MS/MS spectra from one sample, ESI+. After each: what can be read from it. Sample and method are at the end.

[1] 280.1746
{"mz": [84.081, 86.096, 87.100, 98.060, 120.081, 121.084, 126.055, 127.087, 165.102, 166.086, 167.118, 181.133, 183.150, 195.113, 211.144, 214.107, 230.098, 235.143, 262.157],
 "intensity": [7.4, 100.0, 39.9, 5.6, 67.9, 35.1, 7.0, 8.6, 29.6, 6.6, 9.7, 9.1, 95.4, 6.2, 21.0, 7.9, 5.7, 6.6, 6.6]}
Fragments with one fitting formula: 167.118 C9H15N2O+, 127.087 C6H11N2O+, 120.081 C8H10N+, 98.060 C5H8NO+, 86.096 C5H12N+, 84.081 C5H10N+. Possible markers: 120.081 (phenylalanine immonium), 86.096 (leucine or isoleucine immonium). Formula: undetermined. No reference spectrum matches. Observed at 128 s.

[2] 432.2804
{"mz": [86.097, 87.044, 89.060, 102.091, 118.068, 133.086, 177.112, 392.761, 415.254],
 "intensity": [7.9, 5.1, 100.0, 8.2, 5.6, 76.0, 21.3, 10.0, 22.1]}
[M+NH4]+ of C18H38O10, probably Nonaethylene glycol, OCCOCCOCCOCCOCCOCCOCCOCCOCCO. Observed at 122 s.
Structure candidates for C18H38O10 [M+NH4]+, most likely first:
- Nonaethylene glycol, OCCOCCOCCOCCOCCOCCOCCOCCOCCO, p=86%
- other, p=14%
Assigned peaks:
- m/z 415.254 C18H39O10+
- m/z 177.112 C8H17O4+ (piece *CCOCCOCCOCCO)
- m/z 133.086 C6H13O3+ (piece *CCOCCOCCO)
- m/z 89.060 C4H9O2+ (piece *CCOCCO)
- m/z 87.044 C4H7O2+

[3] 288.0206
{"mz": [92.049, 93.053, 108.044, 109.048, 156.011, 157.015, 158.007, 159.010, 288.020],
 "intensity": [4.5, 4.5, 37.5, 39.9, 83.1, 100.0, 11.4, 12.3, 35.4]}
[M+H]+ of C10H10ClN3O3S; best candidate, uncertain: Cc1onc(NS(=O)(=O)c2ccc(N)cc2)c1Cl. Observed at 135 s.
Structure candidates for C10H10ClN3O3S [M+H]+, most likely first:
- Cc1onc(NS(=O)(=O)c2ccc(N)cc2)c1Cl, p=65%
- other, p=35%
Assigned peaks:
- m/z 288.020 C10H11ClN3O3S+ (precursor)
- m/z 159.010 C6H7O3S+
- m/z 156.011 C6H6NO2S+
- m/z 108.044 C6H6NO+
- m/z 92.049 C6H6N+

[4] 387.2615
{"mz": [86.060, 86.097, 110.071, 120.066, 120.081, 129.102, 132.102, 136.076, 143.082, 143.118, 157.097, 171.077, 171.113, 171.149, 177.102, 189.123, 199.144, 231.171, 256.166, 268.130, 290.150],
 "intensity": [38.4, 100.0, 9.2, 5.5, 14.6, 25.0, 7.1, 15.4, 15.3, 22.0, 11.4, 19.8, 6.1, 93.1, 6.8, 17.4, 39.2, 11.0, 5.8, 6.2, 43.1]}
C18H35N4O5+; most likely C18H34N4O5 as [M+H]+. No structure assigned. Observed at 125 s.
Assigned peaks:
- m/z 256.166 C12H22N3O3+
- m/z 231.171 C11H23N2O3+
- m/z 199.144 C10H19N2O2+
- m/z 189.123 C8H17N2O3+
- m/z 177.102 C10H13N2O+
- m/z 171.149 C9H19N2O+
- m/z 171.113 C8H15N2O2+
- m/z 171.077 C7H11N2O3+
- m/z 157.097 C7H13N2O2+
- m/z 143.118 C7H15N2O+
- m/z 143.082 C6H11N2O2+
- m/z 136.076 C8H10NO+
- m/z 132.102 C6H14NO2+
- m/z 129.102 C6H13N2O+
- m/z 120.081 C8H10N+
- m/z 120.066 C4H10NO3+
- m/z 110.071 C5H8N3+
- m/z 86.097 C5H12N+
- m/z 86.060 C4H8NO+

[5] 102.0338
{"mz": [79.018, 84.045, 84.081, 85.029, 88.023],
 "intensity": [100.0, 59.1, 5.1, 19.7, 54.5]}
Formula: undetermined. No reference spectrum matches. Observed at 127 s.

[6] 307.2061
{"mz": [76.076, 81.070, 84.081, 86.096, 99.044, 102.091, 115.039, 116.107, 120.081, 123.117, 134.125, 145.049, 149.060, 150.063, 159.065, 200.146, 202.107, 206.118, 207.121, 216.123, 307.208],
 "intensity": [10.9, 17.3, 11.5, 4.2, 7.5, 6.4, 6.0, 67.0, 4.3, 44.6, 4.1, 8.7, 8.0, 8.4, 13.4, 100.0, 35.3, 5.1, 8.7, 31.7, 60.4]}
Fragments with one fitting formula: 123.117 C9H15+, 116.107 C6H14NO+, 102.091 C5H12NO+, 99.044 C5H7O2+, 84.081 C5H10N+, 81.070 C6H9+, 76.076 C3H10NO+. Formula: undetermined. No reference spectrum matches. Observed at 134 s.

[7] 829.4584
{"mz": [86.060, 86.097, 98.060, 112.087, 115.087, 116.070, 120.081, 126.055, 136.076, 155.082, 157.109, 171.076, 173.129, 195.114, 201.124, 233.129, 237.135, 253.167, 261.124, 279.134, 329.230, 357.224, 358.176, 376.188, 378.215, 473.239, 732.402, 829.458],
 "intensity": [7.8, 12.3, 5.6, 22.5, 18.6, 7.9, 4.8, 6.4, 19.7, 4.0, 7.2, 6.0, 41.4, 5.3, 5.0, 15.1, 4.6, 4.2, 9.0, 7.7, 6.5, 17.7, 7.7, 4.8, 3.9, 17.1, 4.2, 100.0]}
C39H61N10O10+; most likely C39H60N10O10 as [M+H]+. No structure assigned. Observed at 123 s.
Assigned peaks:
- m/z 829.458 C39H61N10O10+ (precursor)
- m/z 732.402 C34H54N9O9+
- m/z 358.176 C19H24N3O4+
- m/z 329.230 C14H29N6O3+
- m/z 279.134 C14H19N2O4+
- m/z 261.124 C14H17N2O3+
- m/z 253.167 C12H21N4O2+
- m/z 237.135 C11H17N4O2+
- m/z 233.129 C13H17N2O2+
- m/z 201.124 C9H17N2O3+
- m/z 195.114 C10H15N2O2+
- m/z 173.129 C8H17N2O2+
- m/z 171.076 C7H11N2O3+
- m/z 157.109 C6H13N4O+
- m/z 155.082 C7H11N2O2+
- m/z 136.076 C8H10NO+
- m/z 126.055 C6H8NO2+
- m/z 120.081 C8H10N+
- m/z 116.070 C5H10NO2+
- m/z 115.087 C5H11N2O+
- m/z 112.087 C5H10N3+
- m/z 98.060 C5H8NO+
- m/z 86.097 C5H12N+
- m/z 86.060 C4H8NO+

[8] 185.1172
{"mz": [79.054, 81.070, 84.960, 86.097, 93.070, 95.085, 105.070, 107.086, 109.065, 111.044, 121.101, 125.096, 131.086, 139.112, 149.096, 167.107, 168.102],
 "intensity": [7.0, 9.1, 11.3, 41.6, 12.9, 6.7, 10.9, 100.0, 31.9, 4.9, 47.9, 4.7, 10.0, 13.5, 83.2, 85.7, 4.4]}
Neutral losses: H2O to 167.107, 2 H2O to 149.096, CH2O2 to 139.112, CH2O2 + H2O to 121.101. Fragments with one fitting formula: 139.112 C9H15O+, 121.101 C9H13+, 109.065 C7H9O+, 107.086 C8H11+, 95.085 C7H11+, 93.070 C7H9+, 81.070 C6H9+, 79.054 C6H7+. Formula: undetermined. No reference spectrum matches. Observed at 131 s.

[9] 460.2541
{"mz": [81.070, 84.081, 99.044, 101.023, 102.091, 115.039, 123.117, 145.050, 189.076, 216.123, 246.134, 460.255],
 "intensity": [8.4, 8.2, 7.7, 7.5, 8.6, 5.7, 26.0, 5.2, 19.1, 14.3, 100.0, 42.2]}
C22H38NO9+; most likely C22H37NO9 as [M+H]+. No structure assigned. Observed at 127 s.
Structure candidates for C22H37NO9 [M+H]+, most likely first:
- COC(=O)CCC(=O)OC1CC(C)(C)N(CCOC(=O)CCC(=O)OCCO)C(C)(C)C1 (in silico), p=20%
- other, p=80%
Assigned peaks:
- m/z 460.255 C22H38NO9+ (precursor)
- m/z 246.134 C11H20NO5+
- m/z 216.123 C10H18NO4+
- m/z 189.076 C8H13O5+
- m/z 145.050 C6H9O4+
- m/z 123.117 C9H15+
- m/z 115.039 C5H7O3+
- m/z 102.091 C5H12NO+
- m/z 101.023 C4H5O3+
- m/z 99.044 C5H7O2+
- m/z 84.081 C5H10N+
- m/z 81.070 C6H9+

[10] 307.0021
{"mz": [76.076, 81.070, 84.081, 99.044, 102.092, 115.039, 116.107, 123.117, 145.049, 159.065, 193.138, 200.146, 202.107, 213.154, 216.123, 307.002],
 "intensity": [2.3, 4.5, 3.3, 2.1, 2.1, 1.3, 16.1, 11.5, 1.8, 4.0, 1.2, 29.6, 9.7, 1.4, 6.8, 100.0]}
Ion formula C10H9ClN4NaO2S+; adduct and structure open. This ion alone may not settle the call. Observed at 134 s.

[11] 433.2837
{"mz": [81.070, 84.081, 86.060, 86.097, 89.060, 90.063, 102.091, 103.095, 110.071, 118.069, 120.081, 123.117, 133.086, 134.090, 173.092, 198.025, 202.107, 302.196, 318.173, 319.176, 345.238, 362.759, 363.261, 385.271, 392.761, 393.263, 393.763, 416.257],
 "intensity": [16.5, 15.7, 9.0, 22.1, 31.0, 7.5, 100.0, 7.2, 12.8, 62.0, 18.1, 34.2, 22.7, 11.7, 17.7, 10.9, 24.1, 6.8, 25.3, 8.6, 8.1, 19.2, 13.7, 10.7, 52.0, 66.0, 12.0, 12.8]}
Ion formula C18H42NO10+; adduct and structure open. The selected precursor is its M+1 isotope peak. Observed at 122 s.

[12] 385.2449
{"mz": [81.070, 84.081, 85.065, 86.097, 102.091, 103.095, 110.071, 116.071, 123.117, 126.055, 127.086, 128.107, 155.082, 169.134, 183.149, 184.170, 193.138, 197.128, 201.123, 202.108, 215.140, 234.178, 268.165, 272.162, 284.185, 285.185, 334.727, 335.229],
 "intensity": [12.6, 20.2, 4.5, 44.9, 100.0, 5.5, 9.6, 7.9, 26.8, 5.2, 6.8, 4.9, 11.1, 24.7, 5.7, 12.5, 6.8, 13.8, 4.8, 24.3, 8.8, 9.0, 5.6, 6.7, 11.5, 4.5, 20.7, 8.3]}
Tentative composition C18H33N4O5+. A better scan would help confirm this. Observed at 118 s.
Assigned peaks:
- m/z 335.229 C14H31N4O5+
- m/z 284.185 C15H26NO4+
- m/z 272.162 C12H22N3O4+
- m/z 268.165 C13H22N3O3+
- m/z 215.140 C10H19N2O3+
- m/z 202.108 C9H16NO4+
- m/z 201.123 C9H17N2O3+
- m/z 197.128 C10H17N2O2+
- m/z 184.170 C11H22NO+
- m/z 183.149 C10H19N2O+
- m/z 169.134 C9H17N2O+
- m/z 155.082 C7H11N2O2+
- m/z 128.107 C7H14NO+
- m/z 127.086 C6H11N2O+
- m/z 126.055 C6H8NO2+
- m/z 123.117 C9H15+
- m/z 116.071 C5H10NO2+
- m/z 110.071 C5H8N3+
- m/z 102.091 C5H12NO+
- m/z 86.097 C5H12N+
- m/z 85.065 C5H9O+
- m/z 84.081 C5H10N+
- m/z 81.070 C6H9+

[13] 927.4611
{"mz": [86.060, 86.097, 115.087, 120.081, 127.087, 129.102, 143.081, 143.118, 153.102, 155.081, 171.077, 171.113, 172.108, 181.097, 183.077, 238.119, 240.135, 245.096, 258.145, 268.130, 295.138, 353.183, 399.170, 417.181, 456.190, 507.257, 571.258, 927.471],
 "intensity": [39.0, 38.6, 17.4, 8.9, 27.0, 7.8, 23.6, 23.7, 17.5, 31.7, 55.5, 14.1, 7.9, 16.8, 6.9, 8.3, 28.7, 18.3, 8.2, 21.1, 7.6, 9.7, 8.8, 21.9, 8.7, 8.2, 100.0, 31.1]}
Fragments with one fitting formula: 172.108 C7H14N3O2+, 171.113 C8H15N2O2+, 171.077 C7H11N2O3+, 155.081 C7H11N2O2+, 153.102 C8H13N2O+, 143.118 C7H15N2O+, 143.081 C6H11N2O2+, 129.102 C6H13N2O+, 127.087 C6H11N2O+, 120.081 C8H10N+, 115.087 C5H11N2O+, 86.097 C5H12N+, 86.060 C4H8NO+. Possible markers: 86.097 (leucine or isoleucine immonium). Formula: undetermined. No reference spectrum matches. Observed at 131 s.

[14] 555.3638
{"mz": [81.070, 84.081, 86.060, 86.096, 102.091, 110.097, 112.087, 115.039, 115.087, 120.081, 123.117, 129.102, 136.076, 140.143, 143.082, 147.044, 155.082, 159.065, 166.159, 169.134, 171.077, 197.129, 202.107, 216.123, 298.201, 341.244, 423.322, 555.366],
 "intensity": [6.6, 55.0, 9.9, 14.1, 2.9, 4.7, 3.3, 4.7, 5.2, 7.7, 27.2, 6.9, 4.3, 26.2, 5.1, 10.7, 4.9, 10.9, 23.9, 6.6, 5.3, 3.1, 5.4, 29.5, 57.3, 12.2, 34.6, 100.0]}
Tentative composition C29H51N2O8+. Observed at 125 s.
Assigned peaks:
- m/z 555.366 C29H51N2O8+ (precursor)
- m/z 423.322 C24H43N2O4+
- m/z 341.244 C18H33N2O4+
- m/z 298.201 C16H28NO4+
- m/z 216.123 C10H18NO4+
- m/z 202.107 C9H16NO4+
- m/z 197.129 C10H17N2O2+
- m/z 171.077 C7H11N2O3+
- m/z 169.134 C9H17N2O+
- m/z 166.159 C11H20N+
- m/z 159.065 C7H11O4+
- m/z 155.082 C7H11N2O2+
- m/z 147.044 C9H7O2+
- m/z 143.082 C6H11N2O2+
- m/z 140.143 C9H18N+
- m/z 136.076 C8H10NO+
- m/z 129.102 C6H13N2O+
- m/z 123.117 C9H15+
- m/z 120.081 C8H10N+
- m/z 115.087 C5H11N2O+
- m/z 115.039 C5H7O3+
- m/z 110.097 C7H12N+
- m/z 102.091 C5H12NO+
- m/z 86.096 C5H12N+
- m/z 86.060 C4H8NO+
- m/z 84.081 C5H10N+
- m/z 81.070 C6H9+

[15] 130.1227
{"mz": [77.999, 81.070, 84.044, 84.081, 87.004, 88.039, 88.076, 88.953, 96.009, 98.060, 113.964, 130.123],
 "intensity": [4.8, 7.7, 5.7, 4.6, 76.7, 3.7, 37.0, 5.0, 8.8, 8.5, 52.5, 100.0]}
C7H16NO+; most likely C7H15NO as [M+H]+. No structure assigned. Observed at 129 s.

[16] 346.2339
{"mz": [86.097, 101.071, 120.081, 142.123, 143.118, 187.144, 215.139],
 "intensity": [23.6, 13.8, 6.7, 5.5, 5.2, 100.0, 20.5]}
[M+H]+ of C16H31N3O5; a weak lead is Thr-Ile-Leu, CCC(C)C(NC(=O)C(N)C(C)O)C(=O)NC(CC(C)C)C(=O)O or something close to it. Likely class: Polypeptides. Observed at 122 s.
Structure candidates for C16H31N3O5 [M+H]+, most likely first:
- Thr-Ile-Leu, CCC(C)C(NC(=O)C(N)C(C)O)C(=O)NC(CC(C)C)C(=O)O, p=9%
- Thr-Ile-Ile, CCC(C)C(NC(=O)C(NC(=O)C(N)C(C)O)C(C)CC)C(=O)O, p=5%
- Thr-Leu-Leu, CC(C)CC(NC(=O)C(CC(C)C)NC(=O)C(N)C(C)O)C(=O)O, p=5%
- Thr-Leu-Ile, CCC(C)C(NC(=O)C(CC(C)C)NC(=O)C(N)C(C)O)C(=O)O, p=4%
- other, p=77%
Assigned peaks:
- m/z 215.139 C10H19N2O3+
- m/z 187.144 C9H19N2O2+
- m/z 143.118 C7H15N2O+
- m/z 142.123 C8H16NO+
- m/z 120.081 C8H10N+
- m/z 101.071 C4H9N2O+
- m/z 86.097 C5H12N+

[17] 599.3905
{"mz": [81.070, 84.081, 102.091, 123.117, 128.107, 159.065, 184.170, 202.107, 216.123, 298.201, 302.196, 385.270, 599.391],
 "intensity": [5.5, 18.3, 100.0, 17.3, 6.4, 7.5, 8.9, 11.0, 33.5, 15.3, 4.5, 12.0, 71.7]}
Fragments with one fitting formula: 159.065 C7H11O4+, 128.107 C7H14NO+, 123.117 C9H15+, 102.091 C5H12NO+, 84.081 C5H10N+, 81.070 C6H9+. Possible markers: 84.081 (lysine or pipecolate immonium). Formula candidates: C31H55N2O9+ (score 0.24, explains 100%). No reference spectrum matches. Observed at 123 s.

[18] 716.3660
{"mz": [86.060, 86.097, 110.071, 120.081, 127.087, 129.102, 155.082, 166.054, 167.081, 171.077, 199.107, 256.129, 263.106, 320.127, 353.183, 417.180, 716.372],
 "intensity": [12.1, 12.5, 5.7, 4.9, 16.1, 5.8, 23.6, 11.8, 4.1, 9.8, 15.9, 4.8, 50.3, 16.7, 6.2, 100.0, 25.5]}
Fragments with one fitting formula: 171.077 C7H11N2O3+, 155.082 C7H11N2O2+, 129.102 C6H13N2O+, 127.087 C6H11N2O+, 110.071 C5H8N3+, 86.097 C5H12N+, 86.060 C4H8NO+. Formula: undetermined. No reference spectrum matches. Observed at 119 s.

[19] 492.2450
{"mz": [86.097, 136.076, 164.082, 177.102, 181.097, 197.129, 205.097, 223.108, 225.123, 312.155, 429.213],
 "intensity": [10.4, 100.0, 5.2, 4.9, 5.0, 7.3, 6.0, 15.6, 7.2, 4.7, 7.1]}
C23H34N5O7+; most likely C23H33N5O7 as [M+H]+. No structure assigned. Likely class: Polypeptides. Observed at 120 s.
Structure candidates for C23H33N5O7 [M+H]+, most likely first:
- CC(C)CC(NC(=O)C1CCC(=O)N1)C(=O)NC(CO)C(=O)NC(Cc1ccc(O)cc1)C(N)=O (in silico), p=14%
- other, p=86%
Assigned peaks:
- m/z 429.213 C22H29N4O5+
- m/z 312.155 C14H22N3O5+
- m/z 225.123 C11H17N2O3+
- m/z 223.108 C11H15N2O3+
- m/z 205.097 C11H13N2O2+
- m/z 197.129 C10H17N2O2+
- m/z 181.097 C9H13N2O2+
- m/z 177.102 C10H13N2O+
- m/z 164.082 C8H10N3O+
- m/z 136.076 C8H10NO+
- m/z 86.097 C5H12N+

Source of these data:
Organism: Homo sapiens
Instrument: Q Exactive
Preparation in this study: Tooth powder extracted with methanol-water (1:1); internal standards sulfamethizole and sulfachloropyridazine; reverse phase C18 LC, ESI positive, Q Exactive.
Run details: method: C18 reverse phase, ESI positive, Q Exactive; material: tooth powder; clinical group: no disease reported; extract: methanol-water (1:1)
Dataset: phase2 1000 teeth
MassIVE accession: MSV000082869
